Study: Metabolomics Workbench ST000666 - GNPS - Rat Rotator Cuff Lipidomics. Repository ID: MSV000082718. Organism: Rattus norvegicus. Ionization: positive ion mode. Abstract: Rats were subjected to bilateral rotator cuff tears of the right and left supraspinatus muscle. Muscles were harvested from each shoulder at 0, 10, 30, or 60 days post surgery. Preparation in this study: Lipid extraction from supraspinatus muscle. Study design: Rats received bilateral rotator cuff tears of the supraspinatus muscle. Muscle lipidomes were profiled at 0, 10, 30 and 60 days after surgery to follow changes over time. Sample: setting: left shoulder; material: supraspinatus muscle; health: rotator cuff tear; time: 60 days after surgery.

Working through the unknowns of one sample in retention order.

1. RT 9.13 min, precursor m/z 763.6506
Strong (over 25%)	589.4816 [C37H65O5+] / 748.6343
Medium (5 to 25%)	451.3747 [C23H51N2O6+] / 507.4051 [C31H55O5+] / 551.5027 [C35H67O4+] / 629.5546
Weak (up to 5%)	184.0735 / 277.2175 [C18H29O2+] / 421.3303 / 491.3864
Which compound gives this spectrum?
Best ion formula, uncertain: C46H87N2O6+. This ion alone may not settle the call. Confidence 0.62.

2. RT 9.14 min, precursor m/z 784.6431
Strong (over 25%)	507.4048 [C31H55O5+] / 589.4825 [C37H65O5+] / 748.6382 / 763.5942 / 784.6390 [C49H86NO6+ precursor]
Medium (5 to 25%)	184.0729 / 421.3244 / 439.3769 [C27H51O4+] / 551.5024 [C35H67O4+] / 763.6376
Annotation?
Best ion formula, uncertain: C49H86NO6+. Confidence 0.55.

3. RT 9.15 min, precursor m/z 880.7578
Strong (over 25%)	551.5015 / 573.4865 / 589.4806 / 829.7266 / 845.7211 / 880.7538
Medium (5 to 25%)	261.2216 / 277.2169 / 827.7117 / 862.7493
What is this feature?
Ion formula C53H102NO8+; adduct and structure open.
